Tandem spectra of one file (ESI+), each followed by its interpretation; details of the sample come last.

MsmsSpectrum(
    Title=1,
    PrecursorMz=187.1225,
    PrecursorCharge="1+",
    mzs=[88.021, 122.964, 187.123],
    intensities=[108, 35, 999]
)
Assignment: The ion is C12H15N2+. A better scan would help confirm this. It comes off at 418 s.

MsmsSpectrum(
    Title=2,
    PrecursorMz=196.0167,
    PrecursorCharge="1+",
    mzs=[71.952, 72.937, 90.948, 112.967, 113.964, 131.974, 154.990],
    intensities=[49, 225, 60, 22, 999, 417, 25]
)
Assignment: Reads as inorganic or metal-containing ion. Estimated probability 0.80. It comes off at 419 s.

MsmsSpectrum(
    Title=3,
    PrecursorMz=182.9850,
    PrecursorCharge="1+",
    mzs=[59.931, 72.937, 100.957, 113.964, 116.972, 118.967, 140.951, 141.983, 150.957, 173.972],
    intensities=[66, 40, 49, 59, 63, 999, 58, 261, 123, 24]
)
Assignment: Reads as inorganic or metal-containing ion. Estimated probability 0.80. It comes off at 421 s.

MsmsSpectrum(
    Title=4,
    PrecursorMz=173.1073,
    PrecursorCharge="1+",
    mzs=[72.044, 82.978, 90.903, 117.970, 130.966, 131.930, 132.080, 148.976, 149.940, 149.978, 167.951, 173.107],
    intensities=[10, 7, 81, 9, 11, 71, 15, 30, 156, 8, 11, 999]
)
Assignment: Reads as inorganic or metal-containing ion. Estimated probability 0.80. It comes off at 421 s.

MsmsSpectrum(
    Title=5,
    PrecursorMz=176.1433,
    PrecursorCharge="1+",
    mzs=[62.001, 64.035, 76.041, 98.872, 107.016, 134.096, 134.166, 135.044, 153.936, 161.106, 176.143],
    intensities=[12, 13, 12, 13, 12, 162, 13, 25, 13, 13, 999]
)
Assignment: The ion is C12H18N+. A better scan would help confirm this. Estimated probability 0.98. It comes off at 421 s.
Assigned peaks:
  134.096: C9H12N+ (C3H6 lost)
  176.143: C12H18N+ precursor

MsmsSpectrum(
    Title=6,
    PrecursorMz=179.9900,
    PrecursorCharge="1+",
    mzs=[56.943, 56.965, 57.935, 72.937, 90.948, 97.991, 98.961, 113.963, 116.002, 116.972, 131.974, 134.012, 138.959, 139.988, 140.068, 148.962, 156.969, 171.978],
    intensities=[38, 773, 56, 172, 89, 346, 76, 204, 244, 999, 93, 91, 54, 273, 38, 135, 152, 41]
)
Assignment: Reads as inorganic or metal-containing ion. Estimated probability 0.80. It comes off at 426 s.

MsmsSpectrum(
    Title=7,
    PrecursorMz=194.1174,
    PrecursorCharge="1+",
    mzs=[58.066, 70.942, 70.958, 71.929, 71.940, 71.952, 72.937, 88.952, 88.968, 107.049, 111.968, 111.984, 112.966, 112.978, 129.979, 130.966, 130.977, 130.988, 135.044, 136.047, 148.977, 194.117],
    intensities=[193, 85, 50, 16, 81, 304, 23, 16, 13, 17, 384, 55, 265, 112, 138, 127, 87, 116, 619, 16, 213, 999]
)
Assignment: C11H16NO2+; most likely C11H16NO2 as [M]+. No structure assigned. It comes off at 428 s.

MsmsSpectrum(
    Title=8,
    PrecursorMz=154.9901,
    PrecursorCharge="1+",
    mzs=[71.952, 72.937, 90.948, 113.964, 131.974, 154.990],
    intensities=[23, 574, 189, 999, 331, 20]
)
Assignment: Reads as inorganic or metal-containing ion. Estimated probability 0.80. It comes off at 429 s.

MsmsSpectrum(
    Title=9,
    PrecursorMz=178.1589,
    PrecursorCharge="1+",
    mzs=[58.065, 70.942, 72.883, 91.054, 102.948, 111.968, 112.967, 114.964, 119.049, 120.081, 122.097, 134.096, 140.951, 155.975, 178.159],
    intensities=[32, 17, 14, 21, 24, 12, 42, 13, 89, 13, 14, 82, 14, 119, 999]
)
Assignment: Tentative composition C12H20N+. It comes off at 431 s.

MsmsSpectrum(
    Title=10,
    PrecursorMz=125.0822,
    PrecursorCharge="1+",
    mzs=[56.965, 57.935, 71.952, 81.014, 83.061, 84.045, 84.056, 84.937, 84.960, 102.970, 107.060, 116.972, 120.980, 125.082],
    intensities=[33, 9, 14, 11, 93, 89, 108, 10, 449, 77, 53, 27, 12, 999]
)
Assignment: C5H9N4+; most likely C5H8N4 as [M+H]+. No structure assigned. It comes off at 432 s.

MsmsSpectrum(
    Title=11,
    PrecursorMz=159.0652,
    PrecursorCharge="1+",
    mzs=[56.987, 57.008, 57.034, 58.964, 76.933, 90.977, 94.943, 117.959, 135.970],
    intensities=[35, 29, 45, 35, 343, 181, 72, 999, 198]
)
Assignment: Reads as inorganic or metal-containing ion. Estimated probability 0.80. It comes off at 432 s.

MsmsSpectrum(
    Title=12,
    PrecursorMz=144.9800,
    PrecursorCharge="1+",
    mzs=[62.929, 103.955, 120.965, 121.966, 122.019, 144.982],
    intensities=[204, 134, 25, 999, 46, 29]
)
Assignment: Reads as inorganic or metal-containing ion. Estimated probability 0.80. It comes off at 434 s.

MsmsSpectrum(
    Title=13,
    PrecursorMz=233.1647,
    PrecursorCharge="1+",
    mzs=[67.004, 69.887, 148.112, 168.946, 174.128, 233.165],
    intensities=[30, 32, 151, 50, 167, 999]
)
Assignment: C14H21N2O+; most likely C14H20N2O as [M+H]+. No structure assigned. Estimated probability 0.83. It comes off at 436 s.
Assigned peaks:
  67.004: C3HNO+•
  148.112: C10H14N+ (C4H7NO lost)
  174.128: C12H16N+ (C2H5NO lost)
  233.165: C14H21N2O+ precursor

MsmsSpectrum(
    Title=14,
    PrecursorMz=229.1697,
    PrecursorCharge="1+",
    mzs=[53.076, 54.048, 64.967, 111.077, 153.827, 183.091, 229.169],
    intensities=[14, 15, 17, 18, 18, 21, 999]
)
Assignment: Tentative composition C15H21N2+. A better scan would help confirm this. It comes off at 436 s.

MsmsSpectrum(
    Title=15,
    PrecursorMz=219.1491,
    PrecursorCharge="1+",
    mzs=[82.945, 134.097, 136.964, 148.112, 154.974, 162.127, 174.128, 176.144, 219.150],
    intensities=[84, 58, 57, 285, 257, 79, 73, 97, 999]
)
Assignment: C13H19N2O+; most likely C13H18N2O as [M+H]+. No structure assigned. A better scan would help confirm this. Estimated probability 0.79. It comes off at 437 s.
Assigned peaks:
  134.097: C9H12N+ (C4H7NO lost)
  148.112: C10H14N+ (C3H5NO lost)
  162.127: C11H16N+ (C2H3NO lost)
  174.128: C12H16N+ (CH3NO lost)
  176.144: C12H18N+ (HNCO lost)
  219.150: C13H19N2O+ precursor

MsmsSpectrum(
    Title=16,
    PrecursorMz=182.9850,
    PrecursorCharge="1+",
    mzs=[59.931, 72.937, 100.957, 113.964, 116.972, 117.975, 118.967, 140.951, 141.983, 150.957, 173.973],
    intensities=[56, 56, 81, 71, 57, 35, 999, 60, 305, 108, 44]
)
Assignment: Reads as inorganic or metal-containing ion. Estimated probability 0.80. It comes off at 441 s.

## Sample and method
MS platform: Q Exactive
Study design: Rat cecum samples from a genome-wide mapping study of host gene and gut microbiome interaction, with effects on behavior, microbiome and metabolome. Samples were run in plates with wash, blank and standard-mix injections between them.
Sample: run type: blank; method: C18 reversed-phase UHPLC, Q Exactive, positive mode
Title: SEED - Rat Cecum
